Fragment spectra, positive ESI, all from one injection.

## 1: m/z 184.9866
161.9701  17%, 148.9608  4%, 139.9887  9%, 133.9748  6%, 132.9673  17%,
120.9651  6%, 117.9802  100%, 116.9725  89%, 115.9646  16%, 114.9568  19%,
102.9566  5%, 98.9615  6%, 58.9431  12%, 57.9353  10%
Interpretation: Reads as inorganic or metal-containing ion. Elutes at 425 s.

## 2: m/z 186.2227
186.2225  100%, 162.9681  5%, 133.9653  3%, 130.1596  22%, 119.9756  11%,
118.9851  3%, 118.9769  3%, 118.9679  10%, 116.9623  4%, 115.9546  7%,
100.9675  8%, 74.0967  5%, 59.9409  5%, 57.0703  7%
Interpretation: The ion is C12H28N+. Elutes at 427 s.

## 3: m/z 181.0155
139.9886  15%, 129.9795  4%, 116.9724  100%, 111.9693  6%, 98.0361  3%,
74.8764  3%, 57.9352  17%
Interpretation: Reads as inorganic or metal-containing ion. Elutes at 427 s.

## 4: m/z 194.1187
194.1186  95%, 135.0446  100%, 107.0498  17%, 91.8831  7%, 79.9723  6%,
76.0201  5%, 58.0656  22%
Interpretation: [M]+ of C11H16NO2; best candidate, uncertain: (4-carboxyphenyl)methyl-trimethylazanium, C[N+](C)(C)Cc1ccc(C(=O)O)cc1. Elutes at 428 s.
Structure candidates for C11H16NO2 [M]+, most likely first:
- (4-carboxyphenyl)methyl-trimethylazanium, C[N+](C)(C)Cc1ccc(C(=O)O)cc1 0.57
- (3-carboxyphenyl)methyl-trimethylazanium, C[N+](C)(C)Cc1cccc(C(=O)O)c1 0.06
- none of these 0.37
Peak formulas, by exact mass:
- 58.0656 C3H8N+
- 107.0498 C7H7O+
- 135.0446 C8H7O2+
- 194.1186 C11H16NO2+ (precursor)

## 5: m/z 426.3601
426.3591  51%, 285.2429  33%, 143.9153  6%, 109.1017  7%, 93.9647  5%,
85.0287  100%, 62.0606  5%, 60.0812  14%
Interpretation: The ion is C25H48NO4+. This scan alone may not settle the call. Elutes at 428 s.
Peak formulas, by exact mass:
- 60.0812 C3H10N+
- 62.0606 C2H8NO+
- 85.0287 C4H5O2+
- 109.1017 C8H13+
- 285.2429 C17H33O3+
- 426.3591 C25H48NO4+ (precursor)

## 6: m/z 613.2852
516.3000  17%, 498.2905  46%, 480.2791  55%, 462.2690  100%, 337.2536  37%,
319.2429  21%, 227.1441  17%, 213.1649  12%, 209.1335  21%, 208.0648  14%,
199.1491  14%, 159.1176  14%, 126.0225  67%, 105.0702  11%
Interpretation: The ion is C26H49N2O10S2+. Class: Steroids and steroid derivatives. Elutes at 428 s.
Peak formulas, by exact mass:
- 105.0702 C8H9+
- 126.0225 C2H8NO3S+
- 159.1176 C12H15+
- 199.1491 C15H19+
- 208.0648 C7H14NO4S+
- 213.1649 C16H21+
- 227.1441 C16H19O+
- 516.3000 C26H46NO7S+

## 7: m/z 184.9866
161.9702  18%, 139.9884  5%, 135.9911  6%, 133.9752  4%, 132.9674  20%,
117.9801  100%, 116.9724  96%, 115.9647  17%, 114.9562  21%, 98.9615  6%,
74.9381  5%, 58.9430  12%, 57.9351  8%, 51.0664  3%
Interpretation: Reads as inorganic or metal-containing ion. Elutes at 429 s.

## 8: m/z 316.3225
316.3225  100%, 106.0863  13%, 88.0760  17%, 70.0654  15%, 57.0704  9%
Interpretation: Ion C19H42NO2+, likely [M+H]+ of C19H41NO2; structure open. Elutes at 430 s.
Structure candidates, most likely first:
- 2-[2-hydroxyethyl(pentadecyl)amino]ethanol, CCCCCCCCCCCCCCCN(CCO)CCO as [M+H]+ 0.42
- FA 19:0, CCCCCCCCCCCCCCCCCCC(=O)O as [M+NH4]+ 0.17
- Methyl stearate, CCCCCCCCCCCCCCCCCC(=O)OC as [M+NH4]+ 0.14
- none of these 0.27
Peak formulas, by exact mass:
- 57.0704 C4H9+
- 70.0654 C4H8N+
- 88.0760 C4H10NO+
- 106.0863 C4H12NO2+
- 316.3225 C19H42NO2+ (precursor)

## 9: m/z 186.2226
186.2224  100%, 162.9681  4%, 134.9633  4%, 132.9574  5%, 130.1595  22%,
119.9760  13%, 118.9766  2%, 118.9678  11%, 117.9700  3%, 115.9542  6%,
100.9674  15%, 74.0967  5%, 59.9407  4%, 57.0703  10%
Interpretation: The ion is C12H28N+. Elutes at 431 s.

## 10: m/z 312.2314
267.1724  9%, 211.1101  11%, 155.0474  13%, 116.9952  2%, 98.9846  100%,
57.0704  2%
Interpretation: Ion C14H35NO4P+, likely [M+NH4]+ of C14H31O4P; structure open. Elutes at 431 s.
Structure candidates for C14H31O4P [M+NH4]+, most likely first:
- dibutyl hexyl phosphate, CCCCCCOP(=O)(OCCCC)OCCCC 0.11
- butyl ethyl octyl phosphate, CCCCCCCCOP(=O)(OCC)OCCCC 0.04
- none of these 0.85
Peak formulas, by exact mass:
- 98.9846 H4O4P+
- 155.0474 C4H12O4P+
- 211.1101 C8H20O4P+
- 267.1724 C12H28O4P+

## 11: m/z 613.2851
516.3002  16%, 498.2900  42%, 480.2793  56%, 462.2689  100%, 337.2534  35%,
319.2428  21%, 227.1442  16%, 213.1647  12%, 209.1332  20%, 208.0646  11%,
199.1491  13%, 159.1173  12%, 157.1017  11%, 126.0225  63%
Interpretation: Tentatively 3-Sulfocholyltaurine, CC(CCC(=O)NCCS(=O)(=O)O)C1CCC2C3C(O)CC4CC(OS(=O)(=O)O)CCC4(C)C3CC(O)C12C or a related isomer (C26H45NO10S2, [M+NH4]+). Class: Steroids and steroid derivatives. Elutes at 432 s.
Structure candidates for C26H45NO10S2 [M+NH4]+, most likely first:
- 3-Sulfocholyltaurine, CC(CCC(=O)NCCS(=O)(=O)O)C1CCC2C3C(O)CC4CC(OS(=O)(=O)O)CCC4(C)C3CC(O)C12C 0.26
- CC(CCC(=O)NCCS(=O)(=O)O)C1CCC2C3C(OS(=O)(=O)O)CC4CC(O)CCC4(C)C3CC(O)C12C 0.16
- none of these 0.58
Peak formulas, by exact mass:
- 126.0225 C2H8NO3S+
- 157.1017 C12H13+
- 159.1173 C12H15+
- 199.1491 C15H19+
- 208.0646 C7H14NO4S+
- 213.1647 C16H21+
- 227.1442 C16H19O+
- 516.3002 C26H46NO7S+

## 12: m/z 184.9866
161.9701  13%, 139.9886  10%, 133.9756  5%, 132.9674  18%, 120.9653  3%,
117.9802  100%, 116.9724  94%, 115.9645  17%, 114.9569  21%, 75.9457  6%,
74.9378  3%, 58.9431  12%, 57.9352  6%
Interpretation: Reads as inorganic or metal-containing ion. Elutes at 432 s.

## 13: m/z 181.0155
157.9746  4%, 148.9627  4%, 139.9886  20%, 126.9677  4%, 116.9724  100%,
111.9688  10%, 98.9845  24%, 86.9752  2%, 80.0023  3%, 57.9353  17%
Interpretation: Reads as inorganic or metal-containing ion. Elutes at 432 s.

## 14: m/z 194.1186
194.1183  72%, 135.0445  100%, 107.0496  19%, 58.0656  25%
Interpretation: [M]+ of C11H16NO2; best candidate, uncertain: (4-carboxyphenyl)methyl-trimethylazanium, C[N+](C)(C)Cc1ccc(C(=O)O)cc1. Elutes at 433 s.
Structure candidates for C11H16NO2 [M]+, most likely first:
- (4-carboxyphenyl)methyl-trimethylazanium, C[N+](C)(C)Cc1ccc(C(=O)O)cc1 0.58
- (3-carboxyphenyl)methyl-trimethylazanium, C[N+](C)(C)Cc1cccc(C(=O)O)c1 0.06
- none of these 0.36
Peak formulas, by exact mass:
- 58.0656 C3H8N+
- 107.0496 C7H7O+
- 135.0445 C8H7O2+
- 194.1183 C11H16NO2+ (precursor)

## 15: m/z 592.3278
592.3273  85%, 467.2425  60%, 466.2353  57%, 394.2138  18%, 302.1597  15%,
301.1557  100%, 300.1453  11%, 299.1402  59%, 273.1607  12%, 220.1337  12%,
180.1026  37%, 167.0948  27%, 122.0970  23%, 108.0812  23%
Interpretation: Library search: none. No confident formula. Low-mass fragments fit 122.0970 C8H12N+, 108.0812 C7H10N+. Elutes at 434 s.

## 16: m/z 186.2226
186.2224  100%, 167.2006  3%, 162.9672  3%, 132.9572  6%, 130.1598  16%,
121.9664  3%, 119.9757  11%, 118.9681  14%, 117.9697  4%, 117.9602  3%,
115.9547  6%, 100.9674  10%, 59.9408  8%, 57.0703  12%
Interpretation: The ion is C12H28N+. Elutes at 434 s.

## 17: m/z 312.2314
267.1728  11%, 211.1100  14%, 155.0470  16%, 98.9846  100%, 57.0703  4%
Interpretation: Ion C14H35NO4P+, likely [M+NH4]+ of C14H31O4P; structure open. Elutes at 435 s.
Structure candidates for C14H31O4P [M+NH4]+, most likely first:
- dibutyl hexyl phosphate, CCCCCCOP(=O)(OCCCC)OCCCC 0.11
- butyl ethyl octyl phosphate, CCCCCCCCOP(=O)(OCC)OCCCC 0.04
- none of these 0.85
Peak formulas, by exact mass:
- 98.9846 H4O4P+
- 155.0470 C4H12O4P+
- 211.1100 C8H20O4P+
- 267.1728 C12H28O4P+

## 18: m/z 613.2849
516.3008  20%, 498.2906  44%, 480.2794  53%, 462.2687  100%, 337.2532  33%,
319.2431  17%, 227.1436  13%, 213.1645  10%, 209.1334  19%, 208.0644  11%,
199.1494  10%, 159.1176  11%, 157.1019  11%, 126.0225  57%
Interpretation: Tentatively 3-Sulfocholyltaurine, CC(CCC(=O)NCCS(=O)(=O)O)C1CCC2C3C(O)CC4CC(OS(=O)(=O)O)CCC4(C)C3CC(O)C12C or a related isomer (C26H45NO10S2, [M+NH4]+). Elutes at 436 s.
Structure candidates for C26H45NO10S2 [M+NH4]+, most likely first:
- 3-Sulfocholyltaurine, CC(CCC(=O)NCCS(=O)(=O)O)C1CCC2C3C(O)CC4CC(OS(=O)(=O)O)CCC4(C)C3CC(O)C12C 0.26
- CC(CCC(=O)NCCS(=O)(=O)O)C1CCC2C3C(OS(=O)(=O)O)CC4CC(O)CCC4(C)C3CC(O)C12C 0.16
- none of these 0.58
Peak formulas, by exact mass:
- 126.0225 C2H8NO3S+
- 157.1019 C12H13+
- 159.1176 C12H15+
- 199.1494 C15H19+
- 208.0644 C7H14NO4S+
- 213.1645 C16H21+
- 227.1436 C16H19O+
- 516.3008 C26H46NO7S+

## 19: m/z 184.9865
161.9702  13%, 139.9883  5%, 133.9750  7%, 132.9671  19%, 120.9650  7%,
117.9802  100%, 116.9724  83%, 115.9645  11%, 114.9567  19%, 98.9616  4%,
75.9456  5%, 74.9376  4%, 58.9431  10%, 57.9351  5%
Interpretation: Reads as inorganic or metal-containing ion. Elutes at 437 s.

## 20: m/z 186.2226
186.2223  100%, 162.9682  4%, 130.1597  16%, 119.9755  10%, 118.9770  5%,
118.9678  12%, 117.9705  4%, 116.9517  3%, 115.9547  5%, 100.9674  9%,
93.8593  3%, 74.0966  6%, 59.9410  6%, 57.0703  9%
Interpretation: The ion is C12H28N+. Elutes at 438 s.

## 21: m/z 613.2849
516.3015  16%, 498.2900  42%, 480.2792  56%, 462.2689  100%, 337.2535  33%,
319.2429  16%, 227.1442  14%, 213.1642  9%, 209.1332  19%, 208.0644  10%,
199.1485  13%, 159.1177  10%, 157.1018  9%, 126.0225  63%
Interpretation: Tentatively 3-Sulfocholyltaurine, CC(CCC(=O)NCCS(=O)(=O)O)C1CCC2C3C(O)CC4CC(OS(=O)(=O)O)CCC4(C)C3CC(O)C12C or a related isomer (C26H45NO10S2, [M+NH4]+). Elutes at 440 s.
Structure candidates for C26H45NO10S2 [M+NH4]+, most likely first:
- 3-Sulfocholyltaurine, CC(CCC(=O)NCCS(=O)(=O)O)C1CCC2C3C(O)CC4CC(OS(=O)(=O)O)CCC4(C)C3CC(O)C12C 0.26
- CC(CCC(=O)NCCS(=O)(=O)O)C1CCC2C3C(OS(=O)(=O)O)CC4CC(O)CCC4(C)C3CC(O)C12C 0.16
- none of these 0.58
Peak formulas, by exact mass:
- 126.0225 C2H8NO3S+
- 157.1018 C12H13+
- 159.1177 C12H15+
- 199.1485 C15H19+
- 208.0644 C7H14NO4S+
- 213.1642 C16H21+
- 227.1442 C16H19O+
- 516.3015 C26H46NO7S+

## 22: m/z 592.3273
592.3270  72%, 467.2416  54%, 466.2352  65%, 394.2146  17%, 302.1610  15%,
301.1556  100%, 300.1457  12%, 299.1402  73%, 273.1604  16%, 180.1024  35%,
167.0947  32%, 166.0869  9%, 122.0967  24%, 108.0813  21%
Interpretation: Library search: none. No confident formula. Low-mass fragments fit 122.0967 C8H12N+, 108.0813 C7H10N+. Elutes at 441 s.

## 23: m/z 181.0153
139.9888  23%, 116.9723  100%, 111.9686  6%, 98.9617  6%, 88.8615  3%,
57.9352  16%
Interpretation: Reads as inorganic or metal-containing ion. Elutes at 442 s.

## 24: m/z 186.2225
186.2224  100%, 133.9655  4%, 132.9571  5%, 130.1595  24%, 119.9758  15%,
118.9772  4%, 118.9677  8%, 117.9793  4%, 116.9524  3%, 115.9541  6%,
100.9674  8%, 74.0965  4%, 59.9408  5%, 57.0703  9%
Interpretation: The ion is C12H28N+. Elutes at 442 s.

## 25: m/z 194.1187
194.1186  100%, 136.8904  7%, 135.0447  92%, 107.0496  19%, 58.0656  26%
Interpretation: [M]+ of C11H16NO2; best candidate, uncertain: (4-carboxyphenyl)methyl-trimethylazanium, C[N+](C)(C)Cc1ccc(C(=O)O)cc1. Elutes at 443 s.
Structure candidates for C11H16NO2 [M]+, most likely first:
- (4-carboxyphenyl)methyl-trimethylazanium, C[N+](C)(C)Cc1ccc(C(=O)O)cc1 0.58
- (3-carboxyphenyl)methyl-trimethylazanium, C[N+](C)(C)Cc1cccc(C(=O)O)c1 0.06
- none of these 0.36
Peak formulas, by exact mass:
- 58.0656 C3H8N+
- 107.0496 C7H7O+
- 135.0447 C8H7O2+
- 194.1186 C11H16NO2+ (precursor)

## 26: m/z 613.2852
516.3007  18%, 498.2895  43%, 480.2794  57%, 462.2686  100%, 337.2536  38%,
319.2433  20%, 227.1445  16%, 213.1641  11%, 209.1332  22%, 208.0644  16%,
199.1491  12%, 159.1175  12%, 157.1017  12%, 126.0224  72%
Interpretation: Tentatively 3-Sulfocholyltaurine, CC(CCC(=O)NCCS(=O)(=O)O)C1CCC2C3C(O)CC4CC(OS(=O)(=O)O)CCC4(C)C3CC(O)C12C or a related isomer (C26H45NO10S2, [M+NH4]+). Class: Steroids and steroid derivatives. Elutes at 443 s.
Structure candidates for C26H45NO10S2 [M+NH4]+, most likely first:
- 3-Sulfocholyltaurine, CC(CCC(=O)NCCS(=O)(=O)O)C1CCC2C3C(O)CC4CC(OS(=O)(=O)O)CCC4(C)C3CC(O)C12C 0.26
- CC(CCC(=O)NCCS(=O)(=O)O)C1CCC2C3C(OS(=O)(=O)O)CC4CC(O)CCC4(C)C3CC(O)C12C 0.16
- none of these 0.58
Peak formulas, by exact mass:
- 126.0224 C2H8NO3S+
- 157.1017 C12H13+
- 159.1175 C12H15+
- 199.1491 C15H19+
- 208.0644 C7H14NO4S+
- 213.1641 C16H21+
- 227.1445 C16H19O+
- 516.3007 C26H46NO7S+

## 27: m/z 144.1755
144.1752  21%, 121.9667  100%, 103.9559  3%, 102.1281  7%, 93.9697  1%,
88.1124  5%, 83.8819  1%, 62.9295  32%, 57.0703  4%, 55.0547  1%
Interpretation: Tentative composition C9H22N+. Some main peaks are unassigned, so the spectrum may be mixed. Elutes at 444 s.

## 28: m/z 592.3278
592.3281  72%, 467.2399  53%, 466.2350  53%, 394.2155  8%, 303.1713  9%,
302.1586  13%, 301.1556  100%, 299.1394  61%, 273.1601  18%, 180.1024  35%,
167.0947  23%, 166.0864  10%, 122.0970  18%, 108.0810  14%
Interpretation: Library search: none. No confident formula. Low-mass fragments fit 122.0970 C8H12N+, 108.0810 C7H10N+. Elutes at 445 s.

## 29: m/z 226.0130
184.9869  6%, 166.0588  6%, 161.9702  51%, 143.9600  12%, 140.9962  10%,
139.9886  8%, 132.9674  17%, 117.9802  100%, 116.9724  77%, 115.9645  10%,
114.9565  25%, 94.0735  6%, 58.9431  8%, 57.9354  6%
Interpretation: Reads as inorganic or metal-containing ion. Elutes at 445 s.

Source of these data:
Organism or sample type: Mus musculus
Acquired on: Q Exactive
Material: feces
Strain: C57BL/6J
Method: Q Exactive
Title: Hyperglycemic Gut Antibiotic Resilience
